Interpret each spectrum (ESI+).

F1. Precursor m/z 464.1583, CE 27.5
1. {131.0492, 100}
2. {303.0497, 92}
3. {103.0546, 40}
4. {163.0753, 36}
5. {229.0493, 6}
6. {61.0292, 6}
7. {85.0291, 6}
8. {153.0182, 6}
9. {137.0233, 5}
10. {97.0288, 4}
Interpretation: Formula candidates: C22H27ClN3O6+ (91% of fragment height). Small ions: 103.0546 C8H7+, 85.0291 C4H5O2+.

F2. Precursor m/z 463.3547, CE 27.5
1. {463.3542, 100} C30H48NaO2+ precursor
2. {221.1330, 5} C17H17+
3. {95.0861, 4} C7H11+
4. {157.1016, 4} C12H13+
5. {207.1173, 4} C16H15+
6. {105.0704, 4} C8H9+
7. {311.2345, 3} C20H32NaO+
8. {81.0706, 3} C6H9+
9. {119.0859, 3} C9H11+
10. {445.2763, 3}
Interpretation: Tentative composition C30H48NaO2+.

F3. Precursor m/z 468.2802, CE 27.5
1. {167.1432, 100} C11H19O+
2. {127.1119, 60} C8H15O+
3. {109.1016, 51} C8H13+
4. {85.0290, 41} C4H5O2+
5. {93.0706, 34} C7H9+
6. {157.1224, 32} C9H17O2+
7. {253.1797, 31} C15H25O3+
8. {121.1014, 31} C9H13+
9. {139.1119, 31} C9H15O+
10. {259.0969, 28}
Interpretation: Ion C21H42NO10+, likely [M+NH4]+ of C21H38O10; structure open.

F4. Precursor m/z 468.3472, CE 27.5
1. {187.0367, 100}
2. {67.0551, 45} C5H7+
3. {433.3106, 44} C30H41O2+ (H2O + NH3 lost)
4. {109.1016, 38} C8H13+
5. {95.0861, 36} C7H11+
6. {81.0706, 21} C6H9+
7. {57.0708, 18} C4H9+
8. {451.3204, 15} C30H43O3+ (NH3 lost)
9. {119.0858, 15} C9H11+
10. {239.1791, 15} C18H23+
Interpretation: Tentative composition C30H46NO3+.

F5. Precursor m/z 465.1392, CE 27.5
1. {177.0547, 100} C10H9O3+
2. {145.0285, 51} C9H5O2+
3. {127.0392, 32} C6H7O3+
4. {303.0500, 22} C15H11O7+
5. {117.0338, 21} C8H5O+
6. {149.0598, 8} C9H9O2+
7. {89.0392, 7} C7H5+
8. {321.0974, 6} C16H17O7+
9. {73.0292, 5} C3H5O2+
10. {178.0582, 5}
Interpretation: [M+H]+ of C22H24O11; a weak lead is COc1cc(C=CC(=O)OCC2OC(Oc3c(C)occc3=O)C(O)C(O)C2O)ccc1O or something close to it. Class: Cinnamic acids and derivatives.
Chance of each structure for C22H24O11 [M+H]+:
COc1cc(C=CC(=O)OCC2OC(Oc3c(C)occc3=O)C(O)C(O)C2O)ccc1O 0.39
other 0.61

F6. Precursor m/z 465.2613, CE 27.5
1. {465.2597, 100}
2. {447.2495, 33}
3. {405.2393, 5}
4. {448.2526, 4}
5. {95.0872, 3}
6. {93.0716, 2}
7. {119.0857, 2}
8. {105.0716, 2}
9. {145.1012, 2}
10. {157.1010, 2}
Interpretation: Small ions: 157.1010 C12H13+, 145.1012 C11H13+, 119.0857 C9H11+.

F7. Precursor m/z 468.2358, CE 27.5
1. {184.0734, 100} C5H15NO4P+
2. {86.0971, 32} C5H12N+
3. {125.0000, 22} C2H6O4P+
4. {60.0816, 7} C3H10N+
5. {104.1074, 4}
6. {468.2347, 3} C20H39NO9P+ precursor
7. {98.9847, 3}
8. {71.0738, 3}
9. {185.0770, 2}
10. {306.0580, 1}
Interpretation: A weak lead: LPC 12:2;O2, C20H38NO9P, [M+H]+.

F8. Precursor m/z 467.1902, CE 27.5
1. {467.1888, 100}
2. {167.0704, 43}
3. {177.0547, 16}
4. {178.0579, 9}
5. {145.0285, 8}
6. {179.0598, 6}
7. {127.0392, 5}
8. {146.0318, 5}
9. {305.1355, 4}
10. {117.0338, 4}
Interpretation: Small ions: 127.0392 C6H7O3+.

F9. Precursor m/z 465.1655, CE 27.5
1. {303.0497, 100} C15H11O7+
2. {139.0389, 62} C7H7O3+
3. {310.1071, 43} C18H16NO4+
4. {448.1386, 40} C25H22NO7+ (NH3 lost)
5. {292.0965, 28} C18H14NO3+
6. {327.1337, 27} C18H19N2O4+
7. {151.0389, 18} C8H7O3+
8. {280.0966, 16} C17H14NO3+
9. {430.1284, 13} C25H20NO6+ (H2O + NH3 lost)
10. {246.0916, 13} C17H12NO+
Interpretation: Ion C25H25N2O7+, likely [M+H]+ of C25H24N2O7; structure open.

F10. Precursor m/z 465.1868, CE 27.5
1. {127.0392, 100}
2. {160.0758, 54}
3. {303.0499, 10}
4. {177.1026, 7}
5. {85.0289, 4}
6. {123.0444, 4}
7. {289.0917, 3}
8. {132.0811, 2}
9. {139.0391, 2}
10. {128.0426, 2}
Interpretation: Formula candidates: C22H29N2O9+ (75% of fragment height). Top candidate: [M+H]+ of C22H28N2O9. Assuming C22H29N2O9+: main product ions: 303.0499 C15H11O7+, 177.1026 C10H13N2O+, 160.0758 C10H10NO+, 127.0392 C6H7O3+, 85.0289 C4H5O2+.

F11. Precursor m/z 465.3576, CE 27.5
1. {69.0707, 100} C5H9+
2. {67.0551, 99} C5H7+
3. {111.0444, 92} C6H7O2+
4. {109.1016, 86} C8H13+
5. {447.3461, 81}
6. {165.0549, 80} C9H9O3+
7. {95.0860, 79} C7H11+
8. {81.0705, 77} C6H9+
9. {83.0862, 65} C6H11+
10. {55.0551, 64} C4H7+
Interpretation: Ion C28H49O5+, likely [M+H]+ of C28H48O5; structure open.

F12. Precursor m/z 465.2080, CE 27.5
1. {85.0291, 100} C4H5O2+
2. {71.0500, 59} C4H7O+
3. {303.0498, 47}
4. {182.0813, 40} C9H12NO3+
5. {140.0707, 27} C7H10NO2+
6. {129.0547, 24} C6H9O3+
7. {206.0814, 21} C11H12NO3+
8. {145.0497, 14} C6H9O4+
9. {97.0290, 13} C5H5O2+
10. {57.0345, 11} C3H5O+
Interpretation: Tentative composition C19H33N2O11+.

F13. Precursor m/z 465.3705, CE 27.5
1. {465.3701, 100} C30H50NaO2+ precursor
2. {175.1093, 6} C10H16NaO+
3. {95.0862, 4} C7H11+
4. {81.0707, 4} C6H9+
5. {137.1329, 4} C10H17+
6. {313.2491, 3}
7. {55.0550, 2} C4H7+
8. {325.2156, 2}
9. {67.0550, 2} C5H7+
10. {109.1015, 1} C8H13+
Interpretation: Tentative composition C30H50NaO2+.
Chance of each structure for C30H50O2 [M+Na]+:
4,4-Dimethyl-14a-formyl-5a-cholesta-8-en-3b-ol, CC(C)CCCC(C)C1CCC2(C=O)C3=C(CCC12C)C1(C)CCC(O)C(C)(C)C1CC3 0.20
CC(C)CCCC(C)C1CCC2(C=O)C3=CCC4C(C)(C)C(O)CCC4(C)C3CCC12C 0.17
CC(C)C(=O)CCC(C)C1CCC2(C)C3=C(CCC12C)C1(C)CCC(O)C(C)(C)C1CC3 0.07
other 0.56

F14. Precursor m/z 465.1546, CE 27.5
1. {83.0498, 100} C5H7O+
2. {55.0551, 78} C4H7+
3. {365.1019, 17} C21H17O6+
4. {383.1125, 15} C21H19O7+ (C5H6O lost)
5. {465.1546, 14} C26H25O8+ precursor
6. {353.1031, 4}
7. {321.0756, 4}
8. {297.0398, 3}
9. {351.0865, 3}
10. {53.0395, 3}
Interpretation: Tentative composition C26H25O8+.

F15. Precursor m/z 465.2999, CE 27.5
1. {465.2999, 100} C30H41O4+ precursor
2. {325.2156, 21}
3. {95.0860, 21} C7H11+
4. {169.1011, 19} C13H13+
5. {157.1012, 18} C12H13+
6. {119.0859, 18} C9H11+
7. {183.1171, 17} C14H15+
8. {105.0703, 16} C8H9+
9. {143.0856, 14} C11H11+
10. {107.0859, 14} C8H11+
Interpretation: Ion formula C30H41O4+; adduct and structure open.

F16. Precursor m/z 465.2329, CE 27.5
1. {303.0502, 100}
2. {181.0497, 66} C9H9O4+
3. {85.0290, 66} C4H5O2+
4. {153.1273, 47} C10H17O+
5. {167.0703, 31} C9H11O3+
6. {223.0601, 30} C11H11O5+
7. {135.1172, 26} C10H15+
8. {109.1015, 20} C8H13+
9. {253.1352, 20}
10. {69.0343, 20} C4H5O+
Interpretation: Tentative composition C21H37O11+.

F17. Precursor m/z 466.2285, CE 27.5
1. {167.0702, 100} C9H11O3+
2. {213.1124, 80} C11H17O4+
3. {163.0754, 47} C10H11O2+
4. {304.1223, 43}
5. {287.1487, 42} C14H23O6+
6. {107.0494, 35} C7H7O+
7. {449.1403, 27}
8. {139.0390, 25} C7H7O3+
9. {123.0444, 24} C7H7O2+
10. {195.1019, 22} C11H15O3+
Interpretation: Ion C20H36NO11+, likely [M+NH4]+ of C20H32O11; structure open.
Chance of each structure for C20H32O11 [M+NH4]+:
COC(=O)C1=COC(OC2OC(CO)C(O)C(O)C2O)C2C(C)OC(OC(C)C)CC12 0.17
COc1cc(OC(CO)COC2OC(CO)C(O)C(O)C2O)c(OC)cc1CCCO 0.08
CCCOC1CC2C(C(=O)OC)=COC(OC3OC(CO)C(O)C(O)C3O)C2C(C)O1 0.08
COc1cc(CCCO)cc(OC)c1OC(CO)COC1OC(CO)C(O)C(O)C1O (in silico) 0.05
other 0.62

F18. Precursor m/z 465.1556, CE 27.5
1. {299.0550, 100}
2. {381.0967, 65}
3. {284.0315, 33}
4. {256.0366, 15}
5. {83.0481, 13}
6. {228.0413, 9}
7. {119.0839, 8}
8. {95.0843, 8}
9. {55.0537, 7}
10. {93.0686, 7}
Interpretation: Unknown.

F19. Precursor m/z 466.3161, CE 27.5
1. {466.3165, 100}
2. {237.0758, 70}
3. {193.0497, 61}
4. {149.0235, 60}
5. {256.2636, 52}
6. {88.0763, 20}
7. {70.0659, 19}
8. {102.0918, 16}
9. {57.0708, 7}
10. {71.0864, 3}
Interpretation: Formula candidates: C26H44NO6+ (69% of fragment height). Assuming C26H44NO6+: peaks explained: 256.2636 C16H34NO+, 237.0758 C12H13O5+, 193.0497 C10H9O4+, 149.0235 C8H5O3+, 102.0918 C5H12NO+, 88.0763 C4H10NO+, 71.0864 C5H11+, 70.0659 C4H8N+, 57.0708 C4H9+.

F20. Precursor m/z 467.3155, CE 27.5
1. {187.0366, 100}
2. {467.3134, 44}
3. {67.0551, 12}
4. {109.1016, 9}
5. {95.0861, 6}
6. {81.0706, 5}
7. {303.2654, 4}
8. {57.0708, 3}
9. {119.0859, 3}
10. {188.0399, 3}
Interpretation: Small ions: 109.1016 C8H13+, 95.0861 C7H11+.

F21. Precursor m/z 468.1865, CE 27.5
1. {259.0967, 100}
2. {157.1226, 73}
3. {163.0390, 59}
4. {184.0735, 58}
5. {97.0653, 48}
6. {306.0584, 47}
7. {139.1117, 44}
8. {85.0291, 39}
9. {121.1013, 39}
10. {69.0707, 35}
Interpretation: Small ions: 157.1226 C9H17O2+, 139.1117 C9H15O+, 121.1013 C9H13+, 97.0653 C6H9O+.

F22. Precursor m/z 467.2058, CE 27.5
1. {137.0598, 100} C8H9O2+
2. {81.0706, 81} C6H9+
3. {109.0652, 25} C7H9O+
4. {254.1302, 24} C17H18O2+•
5. {159.0806, 22} C11H11O+
6. {437.1959, 18} C26H29O6+ (CH2O lost)
7. {391.1904, 14} C25H27O4+ (C2H4O3 lost)
8. {79.0549, 14} C6H7+
9. {419.1854, 10} C26H27O5+ (CH4O2 lost)
10. {69.0342, 9} C4H5O+
Interpretation: Tentative composition C27H31O7+.

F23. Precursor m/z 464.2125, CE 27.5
1. {85.0290, 100} C4H5O2+
2. {303.0497, 58}
3. {145.0496, 51} C6H9O4+
4. {97.0289, 27} C5H5O2+
5. {163.0602, 25} C6H11O5+
6. {127.0392, 24} C6H7O3+
7. {464.2192, 15}
8. {69.0343, 14} C4H5O+
9. {61.0292, 10} C2H5O2+
10. {109.0288, 9} C6H5O2+
Interpretation: [M+NH4]+ of C20H30O11; a weak lead is OCC1OC(OCC2OC(OCCc3ccccc3)C(O)C(O)C2O)C(O)C(O)C1O or something close to it. Class: Organooxygen compounds.

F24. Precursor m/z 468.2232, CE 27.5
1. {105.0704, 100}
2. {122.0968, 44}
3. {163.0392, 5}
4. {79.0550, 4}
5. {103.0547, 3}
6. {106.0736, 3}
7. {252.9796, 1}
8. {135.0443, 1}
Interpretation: Small ions: 122.0968 C8H12N+, 105.0704 C8H9+.

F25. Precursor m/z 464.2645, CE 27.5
1. {401.1965, 100} C23H29O6+ (C2H9NO lost)
2. {369.1705, 29} C22H25O5+ (C3H13NO2 lost)
3. {370.1758, 23}
4. {137.0597, 19} C8H9O2+
5. {337.1458, 18}
6. {405.2052, 16}
7. {81.0705, 14} C6H9+
8. {323.1280, 13}
9. {187.1121, 12} C13H15O+
10. {332.1247, 12}
Interpretation: Tentative composition C25H38NO7+.

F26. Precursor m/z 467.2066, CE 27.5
1. {83.0498, 100} C5H7O+
2. {55.0551, 67} C4H7+
3. {385.1646, 9} C22H25O6+ (C5H6O lost)
4. {355.1540, 3}
5. {95.0860, 2}
6. {353.1386, 2}
7. {467.2094, 2} C27H31O7+ precursor
8. {316.0945, 2}
9. {311.0912, 2}
10. {53.0395, 2}
Interpretation: Ion C27H31O7+, likely [M+H]+ of C27H30O7; structure open.

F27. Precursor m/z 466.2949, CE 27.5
1. {415.2626, 100}
2. {109.1015, 35} C8H13+
3. {69.0974, 31}
4. {67.0552, 30} C5H7+
5. {95.0861, 24} C7H11+
6. {81.0705, 16} C6H9+
7. {133.1015, 14} C10H13+
8. {93.0706, 14} C7H9+
9. {69.0707, 13} C5H9+
10. {55.0550, 13} C4H7+
Interpretation: Tentative composition C29H40NO4+.

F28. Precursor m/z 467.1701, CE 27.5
1. {83.0498, 100} C5H7O+
2. {55.0551, 68} C4H7+
3. {367.1176, 16} C21H19O6+
4. {352.0939, 7}
5. {337.0690, 5}
6. {335.0917, 5} C20H15O5+
7. {379.1167, 5}
8. {95.0860, 4}
9. {328.0939, 4}
10. {69.0368, 3}
Interpretation: Ion C26H27O8+, likely [M+H]+ of C26H26O8; structure open.

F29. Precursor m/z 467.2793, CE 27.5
1. {83.0498, 100} C5H7O+
2. {55.0551, 88} C4H7+
3. {431.2571, 62}
4. {308.1037, 43}
5. {307.0958, 37}
6. {293.0804, 34}
7. {449.2662, 29}
8. {367.1171, 23}
9. {335.0909, 22}
10. {95.0860, 20} C7H11+
Interpretation: Tentative composition C29H39O5+.

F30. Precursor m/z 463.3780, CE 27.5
1. {81.0705, 100} C6H9+
2. {95.0860, 94} C7H11+
3. {105.0703, 66} C8H9+
4. {119.0857, 65} C9H11+
5. {69.0707, 54} C5H9+
6. {107.0860, 52} C8H11+
7. {93.0706, 50} C7H9+
8. {311.2348, 50}
9. {67.0549, 46} C5H7+
10. {159.1172, 45} C12H15+
Interpretation: Ion C29H51O4+, likely [M+H]+ of C29H50O4; structure open.

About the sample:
Species named by the depositors: Schisandra chinensis
Acquired on: Q Exactive
Project: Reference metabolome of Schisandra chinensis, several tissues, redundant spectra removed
